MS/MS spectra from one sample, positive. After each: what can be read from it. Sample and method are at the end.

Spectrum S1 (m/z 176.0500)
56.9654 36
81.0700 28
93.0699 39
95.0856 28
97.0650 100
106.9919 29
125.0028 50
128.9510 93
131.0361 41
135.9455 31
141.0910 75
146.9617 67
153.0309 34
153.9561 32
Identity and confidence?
Unknown. RT 48 s.

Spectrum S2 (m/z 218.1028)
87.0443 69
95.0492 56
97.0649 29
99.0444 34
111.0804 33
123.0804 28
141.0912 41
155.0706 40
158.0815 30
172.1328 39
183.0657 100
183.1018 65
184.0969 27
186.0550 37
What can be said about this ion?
Tentative composition C9H16NO5+. RT 61 s.
Peaks:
  183.0657 C9H11O4+ (loss of H2O + NH3)
  158.0815 C7H12NO3+ (loss of C2H4O2)
  155.0706 C8H11O3+ (loss of CH5NO2)
  141.0912 C8H13O2+ (loss of CH3NO3)
  111.0804 C7H11O+
  99.0444 C5H7O2+
  97.0649 C6H9O+
  95.0492 C6H7O+
  87.0443 C4H7O2+

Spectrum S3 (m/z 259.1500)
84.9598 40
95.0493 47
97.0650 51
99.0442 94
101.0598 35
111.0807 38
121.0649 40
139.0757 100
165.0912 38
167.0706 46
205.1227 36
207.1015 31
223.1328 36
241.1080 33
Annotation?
No annotation. RT 85 s.

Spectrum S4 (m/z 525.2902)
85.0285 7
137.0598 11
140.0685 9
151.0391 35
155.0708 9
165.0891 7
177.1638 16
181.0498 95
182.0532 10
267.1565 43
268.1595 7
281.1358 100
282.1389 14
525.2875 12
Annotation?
Tentative composition C24H45O12+. This scan alone may not settle the call. RT 121 s.
Peaks:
  525.2875 C24H45O12+ precursor
  181.0498 C9H9O4+
  177.1638 C13H21+
  155.0708 C8H11O3+
  151.0391 C8H7O3+
  137.0598 C8H9O2+
  85.0285 C4H5O2+

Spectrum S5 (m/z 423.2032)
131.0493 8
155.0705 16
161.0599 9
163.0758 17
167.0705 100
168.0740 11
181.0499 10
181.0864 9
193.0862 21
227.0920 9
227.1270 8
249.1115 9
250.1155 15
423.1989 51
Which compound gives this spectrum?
Ion C22H31O8+, likely [M+H]+ of C22H30O8; structure open. RT 122 s.
Possible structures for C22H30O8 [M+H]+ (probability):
  5,5'-Dimethoxysecoisolariciresinol, COc1cc(CC(CO)C(CO)Cc2cc(OC)c(O)c(OC)c2)cc(OC)c1O, p=0.38
  COc1cc(CC(O)C(O)CC(O)CCc2cc(OC)c(O)c(OC)c2)ccc1O, p=0.04
  not listed, p=0.58
Peaks:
  423.1989 C22H31O8+ precursor
  249.1115 C14H17O4+
  227.1270 C12H19O4+
  227.0920 C11H15O5+
  193.0862 C11H13O3+
  181.0864 C10H13O3+
  181.0499 C9H9O4+
  167.0705 C9H11O3+
  163.0758 C10H11O2+
  161.0599 C10H9O2+
  155.0705 C8H11O3+
  131.0493 C9H7O+

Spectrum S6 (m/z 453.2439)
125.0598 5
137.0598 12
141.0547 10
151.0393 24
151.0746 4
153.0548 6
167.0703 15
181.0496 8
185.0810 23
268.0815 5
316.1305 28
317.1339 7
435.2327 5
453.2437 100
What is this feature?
Mass differences fit H2O to 435.2327. RT 130 s.

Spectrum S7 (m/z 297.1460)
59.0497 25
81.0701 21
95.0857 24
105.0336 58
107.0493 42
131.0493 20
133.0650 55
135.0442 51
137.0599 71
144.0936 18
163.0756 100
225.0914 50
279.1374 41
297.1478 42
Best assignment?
Ranked ion formulas (unconfirmed): C12H26O6P+, score 0.78; C17H22NaO3+, score 0.18. The first would be C12H25O6P as [M+H]+. Under C12H26O6P+: fragment formulas: 279.1374 C12H24O5P+, 163.0756 C10H11O2+, 137.0599 C8H9O2+, 135.0442 C8H7O2+, 133.0650 C9H9O+, 131.0493 C9H7O+, 107.0493 C7H7O+, 105.0336 C7H5O+, 95.0857 C7H11+, 81.0701 C6H9+, 59.0497 C3H7O+. RT 194 s.

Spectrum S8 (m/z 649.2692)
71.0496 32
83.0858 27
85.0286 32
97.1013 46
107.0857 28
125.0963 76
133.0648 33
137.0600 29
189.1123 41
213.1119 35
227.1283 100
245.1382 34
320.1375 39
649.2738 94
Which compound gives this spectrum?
Ranked ion formulas (unconfirmed): C29H45O16+, score 0.73. The first would be C29H44O16 as [M+H]+. Under C29H45O16+: peaks explained: 245.1382 C12H21O5+, 227.1283 C12H19O4+, 213.1119 C11H17O4+, 189.1123 C9H17O4+, 137.0600 C8H9O2+, 133.0648 C9H9O+, 107.0857 C8H11+, 97.1013 C7H13+, 85.0286 C4H5O2+, 83.0858 C6H11+, 71.0496 C4H7O+. RT 195 s.

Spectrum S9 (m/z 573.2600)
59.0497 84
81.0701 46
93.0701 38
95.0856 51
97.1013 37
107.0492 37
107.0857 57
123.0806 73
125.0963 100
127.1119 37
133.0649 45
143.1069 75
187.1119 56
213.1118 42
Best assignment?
Fragments with one fitting formula: 107.0857 C8H11+, 97.1013 C7H13+, 95.0856 C7H11+, 93.0701 C7H9+, 81.0701 C6H9+, 59.0497 C3H7O+. RT 196 s.

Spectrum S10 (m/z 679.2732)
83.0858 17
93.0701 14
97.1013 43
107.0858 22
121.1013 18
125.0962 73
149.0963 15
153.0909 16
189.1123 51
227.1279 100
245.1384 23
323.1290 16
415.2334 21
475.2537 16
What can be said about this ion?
Fragments with one fitting formula: 121.1013 C9H13+, 107.0858 C8H11+, 97.1013 C7H13+, 93.0701 C7H9+, 83.0858 C6H11+. Ranked ion formulas (unconfirmed): C37H43O12+, score 0.27. RT 198 s.

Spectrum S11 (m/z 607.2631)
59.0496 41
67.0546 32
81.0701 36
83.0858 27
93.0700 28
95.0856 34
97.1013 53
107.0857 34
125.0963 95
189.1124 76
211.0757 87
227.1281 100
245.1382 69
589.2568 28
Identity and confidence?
Fragments with one fitting formula: 107.0857 C8H11+, 97.1013 C7H13+, 95.0856 C7H11+, 93.0700 C7H9+, 83.0858 C6H11+, 81.0701 C6H9+, 67.0546 C5H7+, 59.0496 C3H7O+. Ranked ion formulas (unconfirmed): C27H43O15+, score 0.10. RT 201 s.

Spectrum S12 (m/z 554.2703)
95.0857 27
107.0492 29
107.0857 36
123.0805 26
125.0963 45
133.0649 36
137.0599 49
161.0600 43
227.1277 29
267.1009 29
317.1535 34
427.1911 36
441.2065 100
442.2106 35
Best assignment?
Fragments with one fitting formula: 107.0857 C8H11+, 95.0857 C7H11+. RT 204 s.

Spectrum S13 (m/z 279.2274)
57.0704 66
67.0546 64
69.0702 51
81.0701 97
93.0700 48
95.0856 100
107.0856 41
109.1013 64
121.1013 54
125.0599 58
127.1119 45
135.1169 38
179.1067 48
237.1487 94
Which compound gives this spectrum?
Fragments with one fitting formula: 69.0702 C5H9+, 67.0546 C5H7+, 57.0704 C4H9+. RT 208 s.

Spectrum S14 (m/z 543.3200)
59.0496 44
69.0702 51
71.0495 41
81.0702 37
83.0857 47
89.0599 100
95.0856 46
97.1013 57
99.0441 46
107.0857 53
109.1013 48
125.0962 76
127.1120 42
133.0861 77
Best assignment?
Tentative composition C28H47O10+. Another ion of the same compound would help confirm this. RT 212 s.
Peaks:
  133.0861 C6H13O3+
  127.1120 C8H15O+
  109.1013 C8H13+
  107.0857 C8H11+
  99.0441 C5H7O2+
  97.1013 C7H13+
  95.0856 C7H11+
  89.0599 C4H9O2+
  83.0857 C6H11+
  81.0702 C6H9+
  71.0495 C4H7O+
  69.0702 C5H9+
  59.0496 C3H7O+

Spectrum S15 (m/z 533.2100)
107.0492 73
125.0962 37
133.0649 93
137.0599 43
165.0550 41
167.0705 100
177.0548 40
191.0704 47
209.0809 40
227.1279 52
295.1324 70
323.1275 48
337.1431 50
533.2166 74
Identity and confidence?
Ranked ion formulas (unconfirmed): C21H33N4O12+, score 0.10. RT 213 s.

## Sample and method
Organism or sample type: Homo sapiens
MS platform: Q Exactive
Sample: extract: ethanol-water (9:1); material: arm skin swab; method: C18 reverse phase, positive ESI, Q Exactive; time: day 5
